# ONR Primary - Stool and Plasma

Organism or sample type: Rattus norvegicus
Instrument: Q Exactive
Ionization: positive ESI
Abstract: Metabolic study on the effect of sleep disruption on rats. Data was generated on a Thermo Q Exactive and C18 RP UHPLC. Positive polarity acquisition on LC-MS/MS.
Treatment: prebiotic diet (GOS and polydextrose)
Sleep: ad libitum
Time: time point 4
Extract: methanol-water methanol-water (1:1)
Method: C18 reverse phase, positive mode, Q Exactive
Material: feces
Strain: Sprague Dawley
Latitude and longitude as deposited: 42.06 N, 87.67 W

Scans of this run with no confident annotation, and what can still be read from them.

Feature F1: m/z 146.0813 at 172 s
146.0812 (31) = precursor
142.0256 (18)
130.0865 (10)
128.0710 (42) = C6H10NO2+ (H2O lost)
124.0153 (100)
122.0196 (74)
119.0860 (14)
110.0605 (33) = C6H8NO+ (2 H2O lost)
105.0704 (12)
100.0762 (43) = C5H10NO+ (CH2O2 lost)
98.0607 (14) = C5H8NO+ (CH4O2 lost)
97.0083 (12)
91.0548 (11)
86.0971 (16)
84.0813 (14) = C5H10N+ (CH2O3 lost)
84.0451 (64) = C4H6NO+ (C2H6O2 lost)
82.0659 (60) = C5H8N+ (CH2O2 + H2O lost)
74.0608 (15) = C3H8NO+ (C3H4O2 lost)
72.0816 (53) = C4H10N+ (C2H2O3 lost)
71.0500 (11) = C4H7O+ (C2H5NO2 lost)
70.0294 (23) = C3H4NO+ (C3H8O2 lost)
56.0504 (16) = C3H6N+ (C3H6O3 lost)
Call: The ion is C6H12NO3+.

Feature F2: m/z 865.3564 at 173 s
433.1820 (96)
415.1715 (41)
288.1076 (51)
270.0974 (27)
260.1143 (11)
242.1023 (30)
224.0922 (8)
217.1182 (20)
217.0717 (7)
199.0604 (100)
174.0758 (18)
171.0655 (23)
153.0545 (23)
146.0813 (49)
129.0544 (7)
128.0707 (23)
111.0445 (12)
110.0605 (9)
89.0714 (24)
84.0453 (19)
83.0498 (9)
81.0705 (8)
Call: The ion at 433.1820 would be the monomer if this is a proton-bound dimer. Low-mass fragments fit 171.0655 C8H11O4+, 153.0545 C8H9O3+, 146.0813 C6H12NO3+, 128.0707 C6H10NO2+, 111.0445 C6H7O2+, 110.0605 C6H8NO+, 89.0714 C3H9N2O+, 83.0498 C5H7O+, 81.0705 C6H9+. No confident formula. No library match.

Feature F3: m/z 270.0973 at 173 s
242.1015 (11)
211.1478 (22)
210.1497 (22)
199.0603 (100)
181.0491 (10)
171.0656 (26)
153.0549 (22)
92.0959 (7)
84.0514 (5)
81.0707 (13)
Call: Low-mass fragments fit 171.0656 C8H11O4+, 153.0549 C8H9O3+. Formula candidates: C12H16NO6+ 0.39. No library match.

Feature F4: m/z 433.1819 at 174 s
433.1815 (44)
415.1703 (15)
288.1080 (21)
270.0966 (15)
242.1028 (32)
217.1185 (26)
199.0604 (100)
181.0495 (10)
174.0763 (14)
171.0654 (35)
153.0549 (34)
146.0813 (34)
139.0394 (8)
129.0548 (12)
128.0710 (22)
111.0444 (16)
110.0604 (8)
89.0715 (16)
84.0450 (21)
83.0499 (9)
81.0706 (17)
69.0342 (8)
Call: Formula candidates: C18H29N2O10+ 0.74. Top candidate: [M+H]+ of C18H28N2O10. Assuming C18H29N2O10+: main product ions: 288.1080 C12H18NO7+, 242.1028 C11H16NO5+, 217.1185 C9H17N2O4+, 199.0604 C9H11O5+, 181.0495 C9H9O4+, 174.0763 C7H12NO4+, 171.0654 C8H11O4+, 153.0549 C8H9O3+, 146.0813 C6H12NO3+, 139.0394 C7H7O3+, 129.0548 C6H9O3+, 128.0710 C6H10NO2+, 111.0444 C6H7O2+, 110.0604 C6H8NO+, 89.0715 C3H9N2O+, 84.0450 C4H6NO+, 83.0499 C5H7O+, 81.0706 C6H9+, 69.0342 C4H5O+. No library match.

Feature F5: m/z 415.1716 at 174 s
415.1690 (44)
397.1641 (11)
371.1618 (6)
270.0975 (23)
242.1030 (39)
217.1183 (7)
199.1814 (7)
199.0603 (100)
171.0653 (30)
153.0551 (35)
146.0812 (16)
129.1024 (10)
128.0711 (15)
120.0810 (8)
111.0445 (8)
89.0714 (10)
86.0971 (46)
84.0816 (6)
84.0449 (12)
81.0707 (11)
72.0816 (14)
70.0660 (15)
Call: Low-mass fragments fit 153.0551 C8H9O3+, 146.0812 C6H12NO3+, 129.1024 C6H13N2O+, 128.0711 C6H10NO2+, 120.0810 C8H10N+, 111.0445 C6H7O2+, 89.0714 C3H9N2O+, 86.0971 C5H12N+, 84.0449 C4H6NO+. Formula candidates: C18H27N2O9+ 0.45. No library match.
